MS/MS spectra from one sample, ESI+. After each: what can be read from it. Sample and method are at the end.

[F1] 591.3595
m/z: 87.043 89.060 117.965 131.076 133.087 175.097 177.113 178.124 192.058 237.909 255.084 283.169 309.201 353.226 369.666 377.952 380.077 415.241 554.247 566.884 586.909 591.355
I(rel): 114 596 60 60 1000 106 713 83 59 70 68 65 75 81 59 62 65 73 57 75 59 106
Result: [M+H]+ of C26H54O14, probably HO-PEG13-OH, OCCOCCOCCOCCOCCOCCOCCOCCOCCOCCOCCOCCOCCO. Class: Organooxygen compounds. (p = 0.82). Elutes at 124 s.
Candidates for C26H54O14 [M+H]+, with the chance of each: 82% HO-PEG13-OH, OCCOCCOCCOCCOCCOCCOCCOCCOCCOCCOCCOCCOCCO | 18% something else
Peak assignments: m/z 591.355 C26H55O14+ precursor | m/z 283.169 C19H23O2+ | m/z 177.113 C8H17O4+ from *CCOCCOCCOCCO | m/z 175.097 C8H15O4+ | m/z 133.087 C6H13O3+ from *CCOCCOCCO | m/z 89.060 C4H9O2+ from *CCOCCO | m/z 87.043 C4H7O2+

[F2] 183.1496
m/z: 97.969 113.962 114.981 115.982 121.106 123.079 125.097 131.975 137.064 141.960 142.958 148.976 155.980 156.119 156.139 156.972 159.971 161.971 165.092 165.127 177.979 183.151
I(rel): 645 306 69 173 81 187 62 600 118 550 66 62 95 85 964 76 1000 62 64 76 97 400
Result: Reads as inorganic or metal-containing ion. A better scan would help confirm this. (p = 0.73). Elutes at 131 s.

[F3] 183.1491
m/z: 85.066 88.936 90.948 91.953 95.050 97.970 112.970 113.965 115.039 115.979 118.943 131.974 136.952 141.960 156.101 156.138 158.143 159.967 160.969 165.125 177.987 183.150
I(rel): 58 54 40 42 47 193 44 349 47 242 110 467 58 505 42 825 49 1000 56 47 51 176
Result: Likely formula C10H18N2O ([M+H]+, ion C10H19N2O+). Some main peaks are unassigned, so the spectrum may be mixed. Elutes at 123 s.

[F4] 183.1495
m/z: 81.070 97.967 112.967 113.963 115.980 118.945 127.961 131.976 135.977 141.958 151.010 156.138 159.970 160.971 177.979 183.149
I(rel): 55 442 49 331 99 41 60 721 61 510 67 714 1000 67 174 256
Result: Likely formula C10H18N2O ([M+H]+, ion C10H19N2O+). Some main peaks are unassigned, so the spectrum may be mixed. Elutes at 121 s.

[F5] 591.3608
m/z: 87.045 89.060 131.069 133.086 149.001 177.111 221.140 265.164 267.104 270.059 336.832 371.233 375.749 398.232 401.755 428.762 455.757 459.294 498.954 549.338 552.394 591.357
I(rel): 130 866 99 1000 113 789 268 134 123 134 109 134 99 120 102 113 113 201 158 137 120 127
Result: [M+H]+ of C26H54O14, probably HO-PEG13-OH, OCCOCCOCCOCCOCCOCCOCCOCCOCCOCCOCCOCCOCCO. Class: Organooxygen compounds. (p = 0.83). Elutes at 123 s.
Candidates for C26H54O14 [M+H]+, with the chance of each: 83% HO-PEG13-OH, OCCOCCOCCOCCOCCOCCOCCOCCOCCOCCOCCOCCOCCO | 17% something else
Peak assignments: m/z 591.357 C26H55O14+ precursor | m/z 459.294 C24H43O8+ | m/z 265.164 C12H25O6+ from *CCOCCOCCOCCOCCOCCO | m/z 221.140 C10H21O5+ from *CCOCCOCCOCCOCCO | m/z 133.086 C6H13O3+ from *CCOCCOCCO | m/z 89.060 C4H9O2+ from *CCOCCO

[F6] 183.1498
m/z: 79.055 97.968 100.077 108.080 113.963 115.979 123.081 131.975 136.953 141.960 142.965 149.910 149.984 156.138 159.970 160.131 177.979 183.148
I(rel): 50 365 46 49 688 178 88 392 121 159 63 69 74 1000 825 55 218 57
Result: Likely formula C10H18N2O ([M+H]+, ion C10H19N2O+). Some main peaks are unassigned, so the spectrum may be mixed. Elutes at 120 s.

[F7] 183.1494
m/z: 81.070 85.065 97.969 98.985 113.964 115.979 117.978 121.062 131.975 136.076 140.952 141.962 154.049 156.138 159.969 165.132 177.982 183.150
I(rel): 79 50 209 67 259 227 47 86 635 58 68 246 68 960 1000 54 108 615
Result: Likely formula C10H18N2O ([M+H]+, ion C10H19N2O+). Some main peaks are unassigned, so the spectrum may be mixed. Elutes at 125 s.

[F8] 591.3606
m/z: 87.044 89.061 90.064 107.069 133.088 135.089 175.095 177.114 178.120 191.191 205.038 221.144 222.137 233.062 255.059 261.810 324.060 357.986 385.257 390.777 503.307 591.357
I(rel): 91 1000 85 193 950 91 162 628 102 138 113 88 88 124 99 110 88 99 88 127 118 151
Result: The ion is C26H55O14+. Some main peaks are unassigned, so the spectrum may be mixed. Elutes at 123 s.

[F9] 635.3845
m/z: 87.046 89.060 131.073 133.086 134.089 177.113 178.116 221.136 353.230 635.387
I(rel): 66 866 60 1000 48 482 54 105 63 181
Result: [M+H]+ of C28H58O15, probably HO-PEG14-OH, OCCOCCOCCOCCOCCOCCOCCOCCOCCOCCOCCOCCOCCOCCO. Class: Organooxygen compounds. (p = 0.79). Elutes at 136 s.
Candidates for C28H58O15 [M+H]+, with the chance of each: 79% HO-PEG14-OH, OCCOCCOCCOCCOCCOCCOCCOCCOCCOCCOCCOCCOCCOCCO | 21% something else
Peak assignments: m/z 635.387 C28H59O15+ precursor | m/z 177.113 C8H17O4+ from *CCOCCOCCOCCO | m/z 133.086 C6H13O3+ from *CCOCCOCCO | m/z 89.060 C4H9O2+ from *CCOCCO

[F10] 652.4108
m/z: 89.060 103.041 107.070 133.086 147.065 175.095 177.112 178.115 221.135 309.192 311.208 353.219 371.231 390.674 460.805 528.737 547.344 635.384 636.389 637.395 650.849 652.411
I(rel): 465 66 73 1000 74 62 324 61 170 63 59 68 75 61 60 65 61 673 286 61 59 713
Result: [M+NH4]+ of C28H58O15, probably HO-PEG14-OH, OCCOCCOCCOCCOCCOCCOCCOCCOCCOCCOCCOCCOCCOCCO. Class: Organooxygen compounds. (p = 0.78). Elutes at 135 s.
Candidates for C28H58O15 [M+NH4]+, with the chance of each: 78% HO-PEG14-OH, OCCOCCOCCOCCOCCOCCOCCOCCOCCOCCOCCOCCOCCOCCO | 22% something else
Peak assignments: m/z 652.411 C28H62NO15+ precursor | m/z 635.384 C28H59O15+ (NH3 lost) | m/z 353.219 C16H33O8+ from *CCOCCOCCOCCOCCOCCOCCOCCO | m/z 311.208 C14H31O7+ from *CCOCCOCCOCCOCCOCCOCCO | m/z 309.192 C14H29O7+ from *CCOCCOCCOCCOCCOCCOCCO | m/z 177.112 C8H17O4+ from *CCOCCOCCOCCO | m/z 147.065 C6H11O4+ | m/z 133.086 C6H13O3+ from *CCOCCOCCO | m/z 107.070 C4H11O3+ from *OCCOCCO | m/z 89.060 C4H9O2+ from *CCOCCO

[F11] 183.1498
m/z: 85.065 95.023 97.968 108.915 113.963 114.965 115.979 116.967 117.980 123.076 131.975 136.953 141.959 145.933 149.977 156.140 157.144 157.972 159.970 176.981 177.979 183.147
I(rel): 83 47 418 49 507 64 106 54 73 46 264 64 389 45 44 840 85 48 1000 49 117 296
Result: Reads as inorganic or metal-containing ion. A better scan would help confirm this. (p = 0.70). Elutes at 120 s.

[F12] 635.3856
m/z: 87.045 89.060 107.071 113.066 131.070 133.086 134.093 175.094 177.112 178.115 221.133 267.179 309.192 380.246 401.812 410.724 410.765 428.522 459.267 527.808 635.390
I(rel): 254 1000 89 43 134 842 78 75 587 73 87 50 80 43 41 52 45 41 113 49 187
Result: [M+H]+ of C28H58O15, probably HO-PEG14-OH, OCCOCCOCCOCCOCCOCCOCCOCCOCCOCCOCCOCCOCCOCCO. Class: Organooxygen compounds. (p = 0.78). Elutes at 135 s.
Candidates for C28H58O15 [M+H]+, with the chance of each: 78% HO-PEG14-OH, OCCOCCOCCOCCOCCOCCOCCOCCOCCOCCOCCOCCOCCOCCO | 22% something else
Peak assignments: m/z 635.390 C28H59O15+ precursor | m/z 309.192 C14H29O7+ from *CCOCCOCCOCCOCCOCCOCCO | m/z 221.133 C17H17+ | m/z 177.112 C8H17O4+ from *CCOCCOCCOCCO | m/z 133.086 C6H13O3+ from *CCOCCOCCO | m/z 131.070 C6H11O3+ | m/z 107.071 C4H11O3+ from *OCCOCCO | m/z 89.060 C4H9O2+ from *CCOCCO

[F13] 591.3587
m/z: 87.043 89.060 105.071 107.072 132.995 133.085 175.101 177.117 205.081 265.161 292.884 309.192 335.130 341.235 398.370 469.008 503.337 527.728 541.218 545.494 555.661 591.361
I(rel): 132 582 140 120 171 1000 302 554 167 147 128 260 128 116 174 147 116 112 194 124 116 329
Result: The ion is C26H55O14+. Some main peaks are unassigned, so the spectrum may be mixed. Elutes at 121 s.

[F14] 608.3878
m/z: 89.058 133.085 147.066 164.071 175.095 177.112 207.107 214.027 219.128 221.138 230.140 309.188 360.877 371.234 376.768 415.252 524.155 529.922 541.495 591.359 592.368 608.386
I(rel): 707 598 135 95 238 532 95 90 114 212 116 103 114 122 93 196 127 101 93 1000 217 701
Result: [M+NH4]+ of C26H54O14, probably HO-PEG13-OH, OCCOCCOCCOCCOCCOCCOCCOCCOCCOCCOCCOCCOCCO. Elutes at 124 s.

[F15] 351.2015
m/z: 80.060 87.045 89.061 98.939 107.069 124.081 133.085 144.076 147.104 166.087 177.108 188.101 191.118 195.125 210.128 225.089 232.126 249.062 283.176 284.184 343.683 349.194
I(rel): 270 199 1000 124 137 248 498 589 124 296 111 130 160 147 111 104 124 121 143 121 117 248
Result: Tentative composition C16H31O8+. A better scan would help confirm this. Some main peaks are unassigned, so the spectrum may be mixed. Elutes at 142 s.

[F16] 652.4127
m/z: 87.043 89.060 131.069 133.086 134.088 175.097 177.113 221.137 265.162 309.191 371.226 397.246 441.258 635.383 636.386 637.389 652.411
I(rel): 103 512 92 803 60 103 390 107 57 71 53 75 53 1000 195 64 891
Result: [M+NH4]+ of C28H58O15, probably HO-PEG14-OH, OCCOCCOCCOCCOCCOCCOCCOCCOCCOCCOCCOCCOCCOCCO. Class: Organooxygen compounds. (p = 0.84). Elutes at 136 s.
Candidates for C28H58O15 [M+NH4]+, with the chance of each: 84% HO-PEG14-OH, OCCOCCOCCOCCOCCOCCOCCOCCOCCOCCOCCOCCOCCOCCO | 16% something else
Peak assignments: m/z 652.411 C28H62NO15+ precursor | m/z 635.383 C28H59O15+ (NH3 lost) | m/z 371.226 C16H35O9+ from *OCCOCCOCCOCCOCCOCCOCCOCCO | m/z 309.191 C14H29O7+ from *CCOCCOCCOCCOCCOCCOCCO | m/z 221.137 C10H21O5+ from *CCOCCOCCOCCOCCO | m/z 177.113 C8H17O4+ from *CCOCCOCCOCCO | m/z 175.097 C8H15O4+ | m/z 133.086 C6H13O3+ from *CCOCCOCCO | m/z 131.069 C6H11O3+ | m/z 89.060 C4H9O2+ from *CCOCCO

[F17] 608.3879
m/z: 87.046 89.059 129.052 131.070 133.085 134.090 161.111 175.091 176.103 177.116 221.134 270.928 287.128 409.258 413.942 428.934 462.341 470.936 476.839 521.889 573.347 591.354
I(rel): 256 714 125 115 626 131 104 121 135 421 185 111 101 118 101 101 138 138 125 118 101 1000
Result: Tentative composition C26H58NO14+. Elutes at 122 s.

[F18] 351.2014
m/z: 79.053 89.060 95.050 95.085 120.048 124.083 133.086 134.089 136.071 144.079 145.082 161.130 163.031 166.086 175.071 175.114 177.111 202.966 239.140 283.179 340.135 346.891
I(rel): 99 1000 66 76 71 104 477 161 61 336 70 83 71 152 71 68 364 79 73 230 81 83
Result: Tentative composition C16H31O8+. (p = 0.57). Elutes at 141 s.
Peak assignments: m/z 177.111 C8H17O4+ | m/z 133.086 C6H13O3+ | m/z 95.085 C7H11+ | m/z 95.050 C6H7O+ | m/z 89.060 C4H9O2+

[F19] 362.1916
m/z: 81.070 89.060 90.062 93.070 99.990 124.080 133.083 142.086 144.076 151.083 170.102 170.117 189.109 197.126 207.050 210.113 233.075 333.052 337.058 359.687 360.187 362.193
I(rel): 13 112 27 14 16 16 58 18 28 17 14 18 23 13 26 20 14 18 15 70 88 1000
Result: By mass alone: 144.076 C5H10N3O2+, 93.070 C7H9+, 89.060 C4H9O2+, 81.070 C6H9+. Elutes at 141 s.

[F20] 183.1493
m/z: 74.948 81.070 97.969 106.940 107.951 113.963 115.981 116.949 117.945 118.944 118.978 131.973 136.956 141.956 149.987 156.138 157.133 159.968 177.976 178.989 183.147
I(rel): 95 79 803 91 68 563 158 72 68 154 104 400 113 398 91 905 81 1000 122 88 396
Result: Likely formula C10H18N2O ([M+H]+, ion C10H19N2O+). Some main peaks are unassigned, so the spectrum may be mixed. Elutes at 122 s.

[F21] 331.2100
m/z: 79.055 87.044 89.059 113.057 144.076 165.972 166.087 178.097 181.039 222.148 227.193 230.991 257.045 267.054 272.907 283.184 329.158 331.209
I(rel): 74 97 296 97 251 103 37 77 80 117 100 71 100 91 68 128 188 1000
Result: By mass alone: 144.076 C5H10N3O2+, 89.059 C4H9O2+, 87.044 C4H7O2+, 79.055 C6H7+. Elutes at 131 s.

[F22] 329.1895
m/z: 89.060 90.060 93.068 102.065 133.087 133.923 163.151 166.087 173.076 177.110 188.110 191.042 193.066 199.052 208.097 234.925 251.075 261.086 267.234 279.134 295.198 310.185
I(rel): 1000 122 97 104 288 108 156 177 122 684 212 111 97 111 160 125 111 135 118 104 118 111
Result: Tentative composition C16H29N2O3S+. Some main peaks are unassigned, so the spectrum may be mixed. Elutes at 137 s.

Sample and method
Organism: Homo sapiens
Instrument: maXis
Method: maXis QTOF LC-MS
Project: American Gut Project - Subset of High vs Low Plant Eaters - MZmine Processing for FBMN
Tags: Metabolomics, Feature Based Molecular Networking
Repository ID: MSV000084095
